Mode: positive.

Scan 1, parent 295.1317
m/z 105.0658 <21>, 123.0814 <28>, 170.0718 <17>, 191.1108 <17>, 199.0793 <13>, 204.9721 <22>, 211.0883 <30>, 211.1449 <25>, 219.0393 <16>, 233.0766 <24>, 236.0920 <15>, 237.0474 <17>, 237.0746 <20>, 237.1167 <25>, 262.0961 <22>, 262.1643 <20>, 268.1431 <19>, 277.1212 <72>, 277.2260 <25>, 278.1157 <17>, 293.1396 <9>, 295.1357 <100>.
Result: Losses from the precursor: H2O to 277.1212. Fragments with one fitting formula: 123.0814 C8H11O+. Candidate ion formulas, none certain: C11H23N2O5S+ (score 0.21, explains 49%). Observed at 2.8 min.

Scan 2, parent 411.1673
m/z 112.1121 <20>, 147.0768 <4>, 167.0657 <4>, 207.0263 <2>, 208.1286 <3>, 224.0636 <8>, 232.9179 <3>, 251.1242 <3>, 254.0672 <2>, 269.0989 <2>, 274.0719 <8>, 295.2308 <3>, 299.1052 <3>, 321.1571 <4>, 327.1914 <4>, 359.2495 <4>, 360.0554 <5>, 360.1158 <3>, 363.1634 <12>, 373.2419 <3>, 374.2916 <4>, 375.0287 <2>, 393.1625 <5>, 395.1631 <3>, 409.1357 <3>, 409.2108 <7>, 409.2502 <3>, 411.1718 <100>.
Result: Losses from the precursor: CH4S to 363.1634. Fragments with one fitting formula: 112.1121 C7H14N+. Observed at 3.4 min.

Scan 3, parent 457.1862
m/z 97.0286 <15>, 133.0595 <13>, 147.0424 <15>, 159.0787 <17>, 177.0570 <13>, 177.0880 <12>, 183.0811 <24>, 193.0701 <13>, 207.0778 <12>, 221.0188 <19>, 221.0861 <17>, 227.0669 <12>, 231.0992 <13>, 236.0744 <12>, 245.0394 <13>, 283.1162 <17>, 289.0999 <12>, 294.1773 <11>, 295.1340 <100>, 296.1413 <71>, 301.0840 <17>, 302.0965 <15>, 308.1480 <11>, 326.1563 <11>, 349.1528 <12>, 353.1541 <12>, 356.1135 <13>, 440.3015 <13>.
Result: Tentative composition C25H29O8+. Some main peaks are unassigned, so the spectrum may be mixed. Observed at 3.5 min.

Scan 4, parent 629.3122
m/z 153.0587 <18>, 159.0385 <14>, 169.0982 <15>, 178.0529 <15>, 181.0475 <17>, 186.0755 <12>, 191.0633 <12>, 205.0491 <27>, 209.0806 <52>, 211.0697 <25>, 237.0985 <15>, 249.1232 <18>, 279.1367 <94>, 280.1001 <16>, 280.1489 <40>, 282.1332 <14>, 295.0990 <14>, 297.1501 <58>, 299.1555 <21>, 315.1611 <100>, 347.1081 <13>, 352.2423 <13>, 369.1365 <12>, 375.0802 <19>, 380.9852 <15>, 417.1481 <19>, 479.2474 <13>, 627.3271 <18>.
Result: The ion is C38H45O8+. A better scan would help confirm this. Observed at 3.6 min.

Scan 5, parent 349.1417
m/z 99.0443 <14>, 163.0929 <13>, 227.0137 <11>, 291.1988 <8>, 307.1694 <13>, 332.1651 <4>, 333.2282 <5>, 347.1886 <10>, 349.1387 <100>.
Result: The ion is C20H22NaO4+. A better scan would help confirm this. Observed at 4.9 min.

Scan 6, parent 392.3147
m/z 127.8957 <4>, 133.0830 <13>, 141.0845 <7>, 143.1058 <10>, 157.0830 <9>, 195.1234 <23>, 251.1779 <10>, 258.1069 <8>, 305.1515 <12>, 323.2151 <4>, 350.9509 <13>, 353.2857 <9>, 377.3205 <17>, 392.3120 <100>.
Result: The ion is C22H43NNaO3+. This ion alone may not settle the call. Observed at 6.8 min.

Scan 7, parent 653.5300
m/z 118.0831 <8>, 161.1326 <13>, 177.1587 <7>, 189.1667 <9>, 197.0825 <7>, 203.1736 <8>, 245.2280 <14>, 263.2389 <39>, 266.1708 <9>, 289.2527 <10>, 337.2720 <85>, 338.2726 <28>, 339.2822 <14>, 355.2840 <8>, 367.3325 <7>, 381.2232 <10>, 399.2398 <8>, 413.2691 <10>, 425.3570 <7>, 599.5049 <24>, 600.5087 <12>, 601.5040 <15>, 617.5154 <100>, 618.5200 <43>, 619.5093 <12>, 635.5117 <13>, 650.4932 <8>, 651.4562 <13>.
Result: C39H73O7+; most likely C39H72O7 as [M+H]+. No structure assigned. Observed at 8.2 min.
Fragment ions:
617.5154 C39H69O5+ (loss of 2 H2O)
601.5040 C35H69O7+ (loss of C4H4)
599.5049 C39H67O4+ (loss of 3 H2O)
399.2398 C21H35O7+
355.2840 C21H39O4+
337.2720 C21H37O3+
289.2527 C20H33O+
245.2280 C18H29+
161.1326 C12H17+

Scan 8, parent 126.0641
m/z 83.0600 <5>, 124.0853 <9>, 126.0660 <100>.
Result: C5H8N3O+; most likely C5H7N3O as [M+H]+. No structure assigned. Observed at 8.8 min.

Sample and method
Organism or sample type: Homo sapiens
Acquired on: maXis
Preparation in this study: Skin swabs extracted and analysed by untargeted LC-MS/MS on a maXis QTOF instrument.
Clinical group: psoriasis
Material: skin swab
Study: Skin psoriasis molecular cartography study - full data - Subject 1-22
